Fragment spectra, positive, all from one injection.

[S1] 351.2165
105.0700; I=8 [C8H9+]
107.0857; I=11 [C8H11+]
115.0383; I=6 [C5H7O3+]
124.0757; I=64
131.0847; I=7 [C10H11+]
145.1014; I=8 [C11H13+]
147.1165; I=12 [C11H15+]
157.1002; I=11 [C12H13+ loss of C8H18O5]
164.0701; I=12
166.0865; I=13
178.0861; I=32
191.1082; I=7
193.1226; I=70 [C12H17O2+ loss of C8H14O3]
210.1127; I=50
225.1635; I=8 [C17H21+ loss of C3H10O5]
251.1789; I=26 [C19H23+ loss of CH8O5]
269.1898; I=30 [C19H25O+ loss of CH6O4]
270.1920; I=8
287.2010; I=12 [C19H27O2+ loss of CH2O2 + H2O]
297.1844; I=46 [C20H25O2+ loss of 3 H2O]
315.1940; I=23
329.0221; I=7
333.2058; I=100 [C20H29O4+ loss of H2O]
334.2090; I=10
347.0317; I=11
351.2198; I=12 [precursor]
Assignment: C20H31O5+; most likely C20H30O5 as [M+H]+. No structure assigned. RT = 195 s

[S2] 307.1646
81.0701; I=7 [C6H9+]
95.0854; I=3
124.0756; I=87 [C7H10NO+ loss of C9H13NO3]
126.0913; I=7 [C7H12NO+ loss of C9H11NO3]
136.0759; I=12 [C8H10NO+ loss of C8H13NO3]
138.0912; I=10 [C8H12NO+ loss of C8H11NO3]
152.0701; I=3
153.0911; I=3
164.0705; I=100 [C9H10NO2+ loss of C7H13NO2]
165.0751; I=3
166.0862; I=39 [C9H12NO2+ loss of C7H11NO2]
180.1020; I=7 [C10H14NO2+ loss of C6H9NO2]
181.1054; I=9
182.0813; I=39 [C9H12NO3+ loss of C7H11NO]
184.0966; I=15 [C9H14NO3+ loss of C7H9NO]
191.1178; I=21 [C11H15N2O+ loss of C5H8O3]
271.2041; I=3
289.1806; I=7
Assignment: Best ion formula, uncertain: C16H23N2O4+. A better scan would help confirm this. RT = 194 s

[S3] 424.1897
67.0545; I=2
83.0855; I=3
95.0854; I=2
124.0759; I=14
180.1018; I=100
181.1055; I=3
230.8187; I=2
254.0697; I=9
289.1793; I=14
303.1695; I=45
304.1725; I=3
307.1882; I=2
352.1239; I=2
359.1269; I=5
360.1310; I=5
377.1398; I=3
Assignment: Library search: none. Formula candidates: C20H30N3O5S+ (78% of fragment height). By mass alone: 124.0759 C7H10NO+. RT = 195 s

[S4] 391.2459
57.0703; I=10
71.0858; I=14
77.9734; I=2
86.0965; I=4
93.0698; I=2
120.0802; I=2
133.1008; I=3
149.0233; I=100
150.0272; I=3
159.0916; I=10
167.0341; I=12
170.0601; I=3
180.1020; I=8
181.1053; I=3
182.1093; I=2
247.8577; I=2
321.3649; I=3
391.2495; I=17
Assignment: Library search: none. Formula: undetermined. By mass alone: 159.0916 C10H11N2+, 71.0858 C5H11+, 57.0703 C4H9+. RT = 198 s

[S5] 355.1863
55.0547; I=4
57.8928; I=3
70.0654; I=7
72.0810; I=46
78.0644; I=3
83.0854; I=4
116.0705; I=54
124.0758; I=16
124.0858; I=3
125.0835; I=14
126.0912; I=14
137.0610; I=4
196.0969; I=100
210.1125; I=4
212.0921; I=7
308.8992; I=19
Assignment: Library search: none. Formula candidates: C17H27N2O6+ (80% of fragment height). Top candidate: [M+H]+ of C17H26N2O6. If C17H27N2O6+: fragment formulas: 212.0921 C10H14NO4+, 196.0969 C10H14NO3+, 126.0912 C7H12NO+, 124.0758 C7H10NO+, 116.0705 C5H10NO2+, 72.0810 C4H10N+, 70.0654 C4H8N+, 55.0547 C4H7+. RT = 189 s

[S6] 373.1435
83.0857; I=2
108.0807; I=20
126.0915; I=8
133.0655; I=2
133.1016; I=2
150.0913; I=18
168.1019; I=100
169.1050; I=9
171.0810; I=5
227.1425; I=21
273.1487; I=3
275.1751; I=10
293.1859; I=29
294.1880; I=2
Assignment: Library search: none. Formula: undetermined. Losses from the precursor: SO3 to 293.1859. By mass alone: 150.0913 C9H12NO+, 126.0915 C7H12NO+, 108.0807 C7H10N+. RT = 190 s

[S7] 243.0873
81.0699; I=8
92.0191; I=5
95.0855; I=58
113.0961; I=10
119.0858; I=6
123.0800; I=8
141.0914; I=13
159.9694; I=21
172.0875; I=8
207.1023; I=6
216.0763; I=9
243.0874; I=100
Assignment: Ion formula C12H11N4O2+; adduct and structure open. A better scan would help confirm this. RT = 195 s

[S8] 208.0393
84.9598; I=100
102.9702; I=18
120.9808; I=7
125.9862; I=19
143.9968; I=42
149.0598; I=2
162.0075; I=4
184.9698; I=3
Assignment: Likely calcium adduct ion: CaC7H10N3O2+. RT = 197 s

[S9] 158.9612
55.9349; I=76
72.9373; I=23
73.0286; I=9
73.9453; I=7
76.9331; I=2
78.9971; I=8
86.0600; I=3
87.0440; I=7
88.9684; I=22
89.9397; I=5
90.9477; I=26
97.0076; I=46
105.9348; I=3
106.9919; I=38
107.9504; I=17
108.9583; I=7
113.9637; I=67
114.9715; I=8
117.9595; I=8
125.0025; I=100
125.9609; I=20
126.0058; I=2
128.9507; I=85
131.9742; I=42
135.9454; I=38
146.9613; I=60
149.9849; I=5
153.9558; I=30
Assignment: Reads as inorganic or metal-containing ion. RT = 205 s

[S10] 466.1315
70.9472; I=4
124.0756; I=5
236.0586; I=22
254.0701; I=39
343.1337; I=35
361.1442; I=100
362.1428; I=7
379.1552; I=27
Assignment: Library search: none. Formula candidates: C25H24NO6S+ (95% of fragment height). Top candidate: [M+H]+ of C25H23NO6S. If C25H24NO6S+: assigned ions: 379.1552 C23H23O5+, 361.1442 C23H21O4+, 343.1337 C23H19O3+, 236.0586 C8H14NO5S+, 124.0756 C7H10NO+. RT = 200 s

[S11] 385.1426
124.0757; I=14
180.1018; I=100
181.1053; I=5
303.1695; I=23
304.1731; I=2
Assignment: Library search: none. Formula candidates: C17H25N2O6S+ (84% of fragment height). By mass alone: 124.0757 C7H10NO+. RT = 190 s

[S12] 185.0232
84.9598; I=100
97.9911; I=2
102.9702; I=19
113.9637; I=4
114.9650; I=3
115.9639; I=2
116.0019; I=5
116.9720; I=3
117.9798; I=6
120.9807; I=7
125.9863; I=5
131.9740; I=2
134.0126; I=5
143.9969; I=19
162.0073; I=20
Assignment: Likely calcium adduct ion: CaC5H9N2O3+. RT = 188 s

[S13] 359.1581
83.0853; I=3 [C6H11+]
86.0965; I=17 [C5H12N+]
126.0911; I=6 [C7H12NO+]
140.0933; I=1
146.0580; I=3 [C7H9NNaO+]
199.1798; I=7
204.0633; I=33 [C9H11NNaO3+ loss of C8H13NO2]
206.0426; I=7 [C8H9NNaO4+ loss of C9H15NO]
216.8139; I=2
220.0563; I=1
359.1574; I=100 [precursor]
Assignment: Best ion formula, uncertain: C17H24N2NaO5+. RT = 191 s

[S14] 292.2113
67.0545; I=12 [C5H7+]
69.0702; I=18 [C5H9+]
71.0494; I=27 [C4H7O+]
71.0859; I=9 [C5H11+]
81.0702; I=12 [C6H9+]
83.0856; I=12 [C6H11+]
87.0441; I=20 [C4H7O2+]
93.0699; I=8 [C7H9+ loss of C7H21NO5]
95.0855; I=21 [C7H11+ loss of C7H19NO5]
97.0649; I=8 [C6H9O+ loss of C8H21NO4]
99.0440; I=100 [C5H7O2+ loss of C9H23NO3]
99.0803; I=9 [C6H11O+ loss of C8H19NO4]
109.1012; I=12 [C8H13+ loss of C6H17NO5]
111.0805; I=19 [C7H11O+ loss of C7H19NO4]
113.0595; I=7 [C6H9O2+ loss of C8H21NO3]
115.0389; I=23 [C5H7O3+ loss of C9H23NO2]
117.0546; I=46 [C5H9O3+ loss of C9H21NO2]
119.0855; I=11 [C9H11+ loss of C5H19NO5]
123.0804; I=17 [C8H11O+ loss of C6H19NO4]
137.0959; I=8 [C9H13O+ loss of C5H17NO4]
139.0754; I=40 [C8H11O2+ loss of C6H19NO3]
161.1324; I=7 [C12H17+ loss of C2H13NO5]
175.1484; I=14 [C13H19+ loss of CH11NO5]
193.1589; I=7 [C13H21O+ loss of CH9NO4]
203.1435; I=10 [C14H19O+ loss of H11NO4]
221.1536; I=36 [C14H21O2+ loss of H9NO3]
239.1638; I=23 [C14H23O3+ loss of 2 H2O + NH3]
273.1080; I=9
Assignment: Tentatively the lipid FA 14:1;O3 (C14H26O5, [M+NH4]+). RT = 203 s

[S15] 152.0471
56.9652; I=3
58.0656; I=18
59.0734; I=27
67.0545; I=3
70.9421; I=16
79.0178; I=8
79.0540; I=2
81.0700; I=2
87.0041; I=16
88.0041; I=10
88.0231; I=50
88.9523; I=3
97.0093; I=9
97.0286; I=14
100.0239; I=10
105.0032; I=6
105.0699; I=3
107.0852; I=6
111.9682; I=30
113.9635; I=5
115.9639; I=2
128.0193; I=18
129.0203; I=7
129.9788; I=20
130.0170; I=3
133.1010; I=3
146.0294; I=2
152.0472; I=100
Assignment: Best ion formula, uncertain: C6H11KNO+. Another ion of the same compound would help confirm this. RT = 191 s

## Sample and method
Sample origin: Mus musculus
Instrument: Q Exactive
Study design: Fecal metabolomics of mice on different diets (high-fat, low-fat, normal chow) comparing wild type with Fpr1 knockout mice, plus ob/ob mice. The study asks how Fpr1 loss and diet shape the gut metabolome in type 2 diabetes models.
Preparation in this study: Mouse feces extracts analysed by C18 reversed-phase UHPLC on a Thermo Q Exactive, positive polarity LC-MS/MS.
Sample metadata: genotype: Fpr1 knockout; medium: high-fat diet; material: feces
Title: SEED - Fpr1
